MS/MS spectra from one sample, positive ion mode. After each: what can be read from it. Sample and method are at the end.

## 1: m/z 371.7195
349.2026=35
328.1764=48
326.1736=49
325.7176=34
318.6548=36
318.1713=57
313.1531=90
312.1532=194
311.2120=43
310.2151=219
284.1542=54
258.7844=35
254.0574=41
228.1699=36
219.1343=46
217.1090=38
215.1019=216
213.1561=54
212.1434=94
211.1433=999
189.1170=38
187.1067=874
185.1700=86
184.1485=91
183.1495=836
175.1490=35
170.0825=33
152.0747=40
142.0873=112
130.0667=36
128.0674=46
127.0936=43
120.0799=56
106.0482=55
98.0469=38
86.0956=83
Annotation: By mass alone: 142.0873 C7H12NO2+, 106.0482 C3H8NO3+, 86.0956 C5H12N+. tR 3.7 min.

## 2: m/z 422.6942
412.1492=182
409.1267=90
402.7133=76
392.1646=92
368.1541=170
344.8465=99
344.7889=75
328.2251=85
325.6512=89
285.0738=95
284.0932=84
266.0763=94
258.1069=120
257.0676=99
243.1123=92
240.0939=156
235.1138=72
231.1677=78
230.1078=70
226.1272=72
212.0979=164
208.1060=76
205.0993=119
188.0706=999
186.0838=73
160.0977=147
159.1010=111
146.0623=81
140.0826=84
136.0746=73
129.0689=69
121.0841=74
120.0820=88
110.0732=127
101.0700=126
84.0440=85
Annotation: By mass alone: 121.0841 C5H13O3+, 101.0700 C4H9N2O+. tR 3.8 min.

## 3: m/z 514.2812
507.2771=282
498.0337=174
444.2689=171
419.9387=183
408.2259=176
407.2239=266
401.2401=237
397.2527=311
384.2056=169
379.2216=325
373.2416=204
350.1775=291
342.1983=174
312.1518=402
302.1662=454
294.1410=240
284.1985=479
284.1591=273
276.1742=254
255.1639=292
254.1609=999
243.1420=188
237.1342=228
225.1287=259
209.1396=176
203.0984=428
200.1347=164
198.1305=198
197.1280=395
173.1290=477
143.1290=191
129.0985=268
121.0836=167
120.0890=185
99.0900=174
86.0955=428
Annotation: By mass alone: 99.0900 C5H11N2+, 86.0955 C5H12N+. Commonly read as 86.0955 (leucine or isoleucine immonium), though other structures fit. tR 4.2 min.

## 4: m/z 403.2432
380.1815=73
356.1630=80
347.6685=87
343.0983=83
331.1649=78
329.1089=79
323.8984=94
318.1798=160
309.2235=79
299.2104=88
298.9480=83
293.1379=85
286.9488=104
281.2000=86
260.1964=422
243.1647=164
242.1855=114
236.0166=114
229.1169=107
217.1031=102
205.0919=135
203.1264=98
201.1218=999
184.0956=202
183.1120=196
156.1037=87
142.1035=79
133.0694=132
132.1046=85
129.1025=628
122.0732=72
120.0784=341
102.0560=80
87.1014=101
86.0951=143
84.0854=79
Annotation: By mass alone: 102.0560 C4H8NO2+, 86.0951 C5H12N+. tR 4.3 min.

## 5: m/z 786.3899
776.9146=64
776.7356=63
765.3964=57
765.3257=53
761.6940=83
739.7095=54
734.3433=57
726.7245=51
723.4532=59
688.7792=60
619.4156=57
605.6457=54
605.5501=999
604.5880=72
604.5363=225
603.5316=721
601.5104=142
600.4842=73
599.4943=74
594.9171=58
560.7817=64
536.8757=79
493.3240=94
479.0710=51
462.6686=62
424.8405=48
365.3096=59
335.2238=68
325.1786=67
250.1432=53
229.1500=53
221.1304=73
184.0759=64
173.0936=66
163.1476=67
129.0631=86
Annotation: Ion formula probably C43H53N7NaO6+. Another ion of the same compound would help confirm this. Some main peaks are unassigned, so the spectrum may be mixed. tR 5.2 min.

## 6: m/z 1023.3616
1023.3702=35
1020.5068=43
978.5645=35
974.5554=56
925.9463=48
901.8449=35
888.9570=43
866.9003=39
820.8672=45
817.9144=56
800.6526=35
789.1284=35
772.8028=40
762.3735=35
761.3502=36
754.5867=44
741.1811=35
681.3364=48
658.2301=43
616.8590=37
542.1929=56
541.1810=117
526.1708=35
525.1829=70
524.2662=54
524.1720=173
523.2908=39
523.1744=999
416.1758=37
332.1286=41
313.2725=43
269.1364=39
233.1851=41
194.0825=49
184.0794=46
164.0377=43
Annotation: Ion formula probably C50H62F6NaO10S2+. Another ion of the same compound would help confirm this. Some main peaks are unassigned, so the spectrum may be mixed. tR 6.5 min.

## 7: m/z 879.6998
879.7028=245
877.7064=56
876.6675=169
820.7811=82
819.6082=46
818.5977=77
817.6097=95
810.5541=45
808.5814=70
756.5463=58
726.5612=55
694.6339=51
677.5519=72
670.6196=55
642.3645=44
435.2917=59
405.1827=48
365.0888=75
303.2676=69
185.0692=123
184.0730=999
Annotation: Probably PC O-44:5, C52H96NO7P, as [M+H]+. What was isolated is the M+1 isotope of that ion. tR 10.7 min.

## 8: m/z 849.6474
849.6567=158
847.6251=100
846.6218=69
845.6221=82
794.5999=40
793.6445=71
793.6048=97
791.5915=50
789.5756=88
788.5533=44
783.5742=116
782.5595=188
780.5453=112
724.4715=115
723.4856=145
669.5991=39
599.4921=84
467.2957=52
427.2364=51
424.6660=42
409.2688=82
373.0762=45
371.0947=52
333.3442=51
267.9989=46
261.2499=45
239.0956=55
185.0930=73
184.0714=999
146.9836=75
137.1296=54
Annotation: Tentatively the lipid SM 44:6;O3 (C49H89N2O7P, [M+H]+). tR 11.1 min.
Assigned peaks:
146.9836 C4H4O4P+
267.9989 C10H7NO6P+
783.5742 C47H80N2O5P+
789.5756 C47H82O7P+
791.5915 C47H84O7P+
793.6445 C48H90O6P+

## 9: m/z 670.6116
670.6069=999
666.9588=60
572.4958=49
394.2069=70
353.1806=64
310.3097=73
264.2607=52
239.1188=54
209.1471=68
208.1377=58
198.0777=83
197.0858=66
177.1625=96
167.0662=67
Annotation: The ion is C42H81NNaO3+. Another ion of the same compound would help confirm this. tR 12.8 min.

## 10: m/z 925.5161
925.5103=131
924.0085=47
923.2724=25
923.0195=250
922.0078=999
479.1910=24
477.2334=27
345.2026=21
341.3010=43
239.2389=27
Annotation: Ion formula probably C47H83KO13P+. Another ion of the same compound would help confirm this. Some main peaks are unassigned, so the spectrum may be mixed. tR 13.4 min.

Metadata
Organism: Homo sapiens
Mass spectrometer: maXis
Sample metadata: clinical group: cystic fibrosis; material: sputum; extract: ethyl acetate and methanol; method: Bruker maXis Impact II, C18 reversed-phase LC-MS/MS
Project: Longitudinal CF Sputum Samples
Repository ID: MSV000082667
